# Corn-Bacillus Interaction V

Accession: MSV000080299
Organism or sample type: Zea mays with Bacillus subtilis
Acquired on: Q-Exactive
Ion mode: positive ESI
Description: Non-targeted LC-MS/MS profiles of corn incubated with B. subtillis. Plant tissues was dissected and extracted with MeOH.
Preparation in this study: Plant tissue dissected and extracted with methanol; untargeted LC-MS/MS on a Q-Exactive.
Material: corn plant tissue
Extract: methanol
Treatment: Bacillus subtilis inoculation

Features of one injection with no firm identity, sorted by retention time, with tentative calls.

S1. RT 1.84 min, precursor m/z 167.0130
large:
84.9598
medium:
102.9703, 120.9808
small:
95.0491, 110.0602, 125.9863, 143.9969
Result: Reads as inorganic or metal-containing ion.

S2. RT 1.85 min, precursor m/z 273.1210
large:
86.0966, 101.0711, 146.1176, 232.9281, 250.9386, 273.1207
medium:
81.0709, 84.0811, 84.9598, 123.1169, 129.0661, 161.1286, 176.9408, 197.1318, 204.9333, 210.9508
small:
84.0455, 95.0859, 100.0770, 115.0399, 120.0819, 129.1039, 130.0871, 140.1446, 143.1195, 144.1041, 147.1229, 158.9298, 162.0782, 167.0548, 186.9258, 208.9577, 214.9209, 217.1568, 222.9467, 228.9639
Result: Low-mass fragments fit 123.1169 C9H15+, 101.0711 C4H9N2O+, 86.0966 C5H12N+, 84.0811 C5H10N+, 84.0455 C4H6NO+, 81.0709 C6H9+. Possible markers: 86.0966 (leucine or isoleucine immonium).

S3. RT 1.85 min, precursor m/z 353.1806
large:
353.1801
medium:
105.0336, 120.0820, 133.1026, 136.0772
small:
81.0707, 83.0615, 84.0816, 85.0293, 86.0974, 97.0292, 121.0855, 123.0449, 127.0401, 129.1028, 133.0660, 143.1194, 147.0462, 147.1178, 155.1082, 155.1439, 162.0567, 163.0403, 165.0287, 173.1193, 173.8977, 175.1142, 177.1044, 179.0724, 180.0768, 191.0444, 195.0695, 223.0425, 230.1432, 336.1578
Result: Low-mass fragments fit 155.1439 C10H19O+, 147.1178 C11H15+, 129.1028 C6H13N2O+, 123.0449 C7H7O2+, 120.0820 C8H10N+, 97.0292 C5H5O2+, 86.0974 C5H12N+, 85.0293 C4H5O2+, 84.0816 C5H10N+, 83.0615 C4H7N2+, 81.0707 C6H9+. Possible markers: 120.0820 (phenylalanine immonium), 86.0974 (leucine or isoleucine immonium).

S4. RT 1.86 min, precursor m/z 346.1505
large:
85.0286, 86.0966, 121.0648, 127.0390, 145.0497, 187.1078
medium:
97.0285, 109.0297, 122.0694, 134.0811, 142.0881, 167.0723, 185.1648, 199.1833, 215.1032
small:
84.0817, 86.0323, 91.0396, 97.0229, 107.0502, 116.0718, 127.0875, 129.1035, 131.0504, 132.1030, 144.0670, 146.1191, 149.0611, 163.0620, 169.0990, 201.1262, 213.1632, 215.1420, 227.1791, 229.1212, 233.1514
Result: Tentative composition C15H24NO8+. A better scan would help confirm this.
Fragment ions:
  m/z 85.0286 C4H5O2+
  m/z 97.0285 C5H5O2+
  m/z 121.0648 C8H9O+
  m/z 127.0390 C6H7O3+
  m/z 145.0497 C6H9O4+
  m/z 167.0723 C12H9N+•
  m/z 201.1262 C14H17O+ (CH7NO7 lost)

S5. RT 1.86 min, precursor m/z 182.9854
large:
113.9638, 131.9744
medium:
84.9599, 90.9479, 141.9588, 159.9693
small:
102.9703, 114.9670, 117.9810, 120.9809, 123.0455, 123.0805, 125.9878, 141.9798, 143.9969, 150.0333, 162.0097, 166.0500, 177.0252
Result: Reads as inorganic or metal-containing ion.

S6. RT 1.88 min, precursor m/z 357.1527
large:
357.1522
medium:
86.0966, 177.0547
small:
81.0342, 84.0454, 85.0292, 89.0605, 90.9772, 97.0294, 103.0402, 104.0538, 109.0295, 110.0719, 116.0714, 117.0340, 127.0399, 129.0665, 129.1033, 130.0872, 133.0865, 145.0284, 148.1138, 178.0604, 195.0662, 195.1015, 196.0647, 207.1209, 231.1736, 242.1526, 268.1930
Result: Low-mass fragments fit 130.0872 C6H12NO2+, 127.0399 C6H7O3+, 116.0714 C5H10NO2+, 109.0295 C6H5O2+, 89.0605 C4H9O2+, 86.0966 C5H12N+, 85.0292 C4H5O2+, 81.0342 C5H5O+. Possible markers: 86.0966 (leucine or isoleucine immonium).

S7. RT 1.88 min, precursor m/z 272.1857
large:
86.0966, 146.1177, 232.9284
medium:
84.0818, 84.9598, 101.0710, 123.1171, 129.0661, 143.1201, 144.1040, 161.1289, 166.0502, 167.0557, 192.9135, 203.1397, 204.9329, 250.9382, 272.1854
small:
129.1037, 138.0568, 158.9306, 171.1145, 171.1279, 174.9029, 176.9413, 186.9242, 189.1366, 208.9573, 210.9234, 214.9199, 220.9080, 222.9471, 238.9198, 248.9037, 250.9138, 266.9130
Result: Tentative composition C14H26NO4+.

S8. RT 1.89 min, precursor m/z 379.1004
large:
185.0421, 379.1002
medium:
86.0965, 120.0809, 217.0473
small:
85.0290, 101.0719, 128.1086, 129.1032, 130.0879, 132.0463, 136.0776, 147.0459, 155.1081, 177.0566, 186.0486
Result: Precursor loses C6H10O5 to 217.0473. Low-mass fragments fit 120.0809 C8H10N+, 86.0965 C5H12N+. Possible markers: 86.0965 (leucine or isoleucine immonium). Candidate ion formulas, none certain: C18H18F2N2O3P+ 0.10.

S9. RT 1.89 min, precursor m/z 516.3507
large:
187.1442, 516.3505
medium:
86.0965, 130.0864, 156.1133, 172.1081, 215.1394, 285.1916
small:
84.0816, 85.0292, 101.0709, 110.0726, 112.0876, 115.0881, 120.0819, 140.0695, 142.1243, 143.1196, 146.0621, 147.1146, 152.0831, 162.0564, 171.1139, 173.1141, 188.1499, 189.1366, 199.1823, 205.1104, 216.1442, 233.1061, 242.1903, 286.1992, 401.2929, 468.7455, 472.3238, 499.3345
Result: Ion C23H46N7O6+, likely [M+H]+ of C23H45N7O6; structure open.
Fragment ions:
  m/z 86.0965 C5H12N+
  m/z 101.0709 C4H9N2O+
  m/z 130.0864 C6H12NO2+
  m/z 156.1133 C7H14N3O+
  m/z 172.1081 C7H14N3O2+
  m/z 187.1442 C9H19N2O2+
  m/z 215.1394 C10H19N2O3+
  m/z 285.1916 C13H25N4O3+
  m/z 472.3238 C21H42N7O5+ (C2H4O lost)
  m/z 516.3505 C23H46N7O6+ precursor

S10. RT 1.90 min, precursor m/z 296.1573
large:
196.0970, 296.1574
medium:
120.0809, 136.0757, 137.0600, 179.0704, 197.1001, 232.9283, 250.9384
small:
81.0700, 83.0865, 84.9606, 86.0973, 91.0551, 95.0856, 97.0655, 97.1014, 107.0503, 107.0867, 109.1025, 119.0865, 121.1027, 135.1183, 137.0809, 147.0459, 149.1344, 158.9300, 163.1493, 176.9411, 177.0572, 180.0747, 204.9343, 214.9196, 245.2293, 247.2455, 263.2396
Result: Ion C12H23N3NaO4+, likely [M+Na]+ of C12H23N3O4; structure open. Another ion of the same compound would help confirm this.
Fragment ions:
  m/z 81.0700 C6H9+
  m/z 83.0865 C6H11+
  m/z 86.0973 C5H12N+
  m/z 91.0551 C7H7+
  m/z 95.0856 C7H11+
  m/z 97.0655 C6H9O+ (C6H14N3NaO3 lost)
  m/z 97.1014 C7H13+ (C5H10N3NaO4 lost)
  m/z 107.0503 C7H7O+ (C5H16N3NaO3 lost)
  m/z 107.0867 C8H11+ (C4H12N3NaO4 lost)
  m/z 119.0865 C9H11+ (C3H12N3NaO4 lost)
  m/z 120.0809 C8H10N+ (C4H13N2NaO4 lost)
  m/z 136.0757 C8H10NO+ (C4H13N2NaO3 lost)
  m/z 137.0600 C8H9O2+ (C4H14N3NaO2 lost)
  m/z 179.0704 C10H11O3+ (C2H12N3NaO lost)
  m/z 196.0970 C10H14NO3+ (C2H9N2NaO lost)
  m/z 296.1574 C12H23N3NaO4+ precursor

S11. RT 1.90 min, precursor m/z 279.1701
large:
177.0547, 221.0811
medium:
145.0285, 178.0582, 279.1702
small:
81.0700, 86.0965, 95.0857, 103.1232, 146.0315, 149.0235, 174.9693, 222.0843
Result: Tentatively Feruloylcadaverine, COc1cc(C=CC(=O)NCCCCCN)ccc1O (C15H22N2O3, [M+H]+). Likely class: Cinnamic acids and derivatives.
Fragment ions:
  m/z 86.0965 C5H12N+ (C10H11NO3 lost)
  m/z 145.0285 C9H5O2+ (C6H18N2O lost)
  m/z 177.0547 C10H9O3+ (C5H14N2 lost)
  m/z 279.1702 C15H23N2O3+ precursor
Possible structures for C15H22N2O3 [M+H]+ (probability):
  Feruloylcadaverine, COc1cc(C=CC(=O)NCCCCCN)ccc1O 0.66
  other 0.34

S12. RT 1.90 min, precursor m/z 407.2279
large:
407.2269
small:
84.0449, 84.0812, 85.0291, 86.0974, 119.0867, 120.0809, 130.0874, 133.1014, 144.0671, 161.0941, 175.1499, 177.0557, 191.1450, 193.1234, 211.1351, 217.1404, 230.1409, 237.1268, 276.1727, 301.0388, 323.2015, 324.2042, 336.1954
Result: Tentative composition C18H32N4NaO5+. A better scan would help confirm this.
Fragment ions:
  m/z 84.0449 C4H6NO+
  m/z 84.0812 C5H10N+
  m/z 85.0291 C4H5O2+
  m/z 86.0974 C5H12N+
  m/z 119.0867 C9H11+
  m/z 120.0809 C8H10N+
  m/z 130.0874 C6H12NO2+
  m/z 133.1014 C10H13+
  m/z 161.0941 C9H14NaO+
  m/z 177.0557 C10H9O3+
  m/z 193.1234 C12H17O2+
  m/z 407.2269 C18H32N4NaO5+ precursor

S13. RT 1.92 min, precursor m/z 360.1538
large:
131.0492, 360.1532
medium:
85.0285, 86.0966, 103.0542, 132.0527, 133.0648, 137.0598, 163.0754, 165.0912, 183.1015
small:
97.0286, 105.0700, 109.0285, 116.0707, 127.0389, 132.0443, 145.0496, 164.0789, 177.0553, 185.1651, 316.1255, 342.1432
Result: Low-mass fragments fit 103.0542 C8H7+, 86.0966 C5H12N+, 85.0285 C4H5O2+. Candidate ion formulas, none certain: C18H22N3O5+ 0.10.

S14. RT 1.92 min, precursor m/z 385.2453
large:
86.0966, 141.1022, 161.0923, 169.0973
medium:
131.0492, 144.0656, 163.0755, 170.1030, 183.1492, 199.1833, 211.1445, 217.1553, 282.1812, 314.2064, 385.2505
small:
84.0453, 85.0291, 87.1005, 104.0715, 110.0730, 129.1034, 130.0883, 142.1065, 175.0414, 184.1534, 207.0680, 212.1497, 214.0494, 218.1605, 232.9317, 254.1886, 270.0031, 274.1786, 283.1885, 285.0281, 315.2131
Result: Ion C18H33N4O5+, likely [M+H]+ of C18H32N4O5; structure open. Likely class: Polypeptides. A better scan would help confirm this.
Fragment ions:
  m/z 84.0453 C4H6NO+
  m/z 86.0966 C5H12N+
  m/z 104.0715 C4H10NO2+
  m/z 131.0492 C9H7O+
  m/z 141.1022 C7H13N2O+
  m/z 144.0656 C6H10NO3+
  m/z 161.0923 C6H13N2O3+
  m/z 163.0755 C10H11O2+
  m/z 169.0973 C8H13N2O2+
  m/z 183.1492 C10H19N2O+
  m/z 211.1445 C11H19N2O2+ (C7H14N2O3 lost)
  m/z 217.1553 C10H21N2O3+ (C8H12N2O2 lost)
  m/z 282.1812 C14H24N3O3+ (C4H9NO2 lost)
  m/z 314.2064 C15H28N3O4+ (C3H5NO lost)
Possible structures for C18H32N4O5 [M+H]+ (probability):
  CC(C)CC(NC(=O)C1CCCN1C(=O)C(N)C(C)C)C(=O)NCC(=O)O (in silico) 0.12
  CCC(C)C(NC(=O)C1CCCN1C(=O)C(N)C(C)C)C(=O)NCC(=O)O (in silico) 0.03
  other 0.85

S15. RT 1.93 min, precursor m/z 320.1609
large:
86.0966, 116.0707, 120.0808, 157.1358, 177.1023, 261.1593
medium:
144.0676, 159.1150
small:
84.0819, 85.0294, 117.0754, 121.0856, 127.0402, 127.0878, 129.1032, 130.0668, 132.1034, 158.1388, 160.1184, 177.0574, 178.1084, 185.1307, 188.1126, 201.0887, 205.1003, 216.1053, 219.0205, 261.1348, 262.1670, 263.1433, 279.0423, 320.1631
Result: Candidate ion formulas, none certain: C16H22N3O4+ 0.52. If C16H22N3O4+: peaks explained: 261.1593 C15H21N2O2+, 177.1023 C10H13N2O+, 120.0808 C8H10N+, 116.0707 C5H10NO2+, 86.0966 C5H12N+, 84.0819 C5H10N+.

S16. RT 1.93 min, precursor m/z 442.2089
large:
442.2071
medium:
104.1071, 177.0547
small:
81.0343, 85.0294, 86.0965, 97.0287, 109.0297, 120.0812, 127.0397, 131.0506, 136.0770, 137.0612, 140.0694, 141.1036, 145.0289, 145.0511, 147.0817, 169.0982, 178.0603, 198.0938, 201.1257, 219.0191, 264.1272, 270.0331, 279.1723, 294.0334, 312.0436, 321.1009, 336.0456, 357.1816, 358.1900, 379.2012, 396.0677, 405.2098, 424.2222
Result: Low-mass fragments fit 127.0397 C6H7O3+, 120.0812 C8H10N+, 104.1071 C5H14NO+, 86.0965 C5H12N+, 85.0294 C4H5O2+. Possible markers: 120.0812 (phenylalanine immonium), 104.1071 (choline), 86.0965 (leucine or isoleucine immonium).
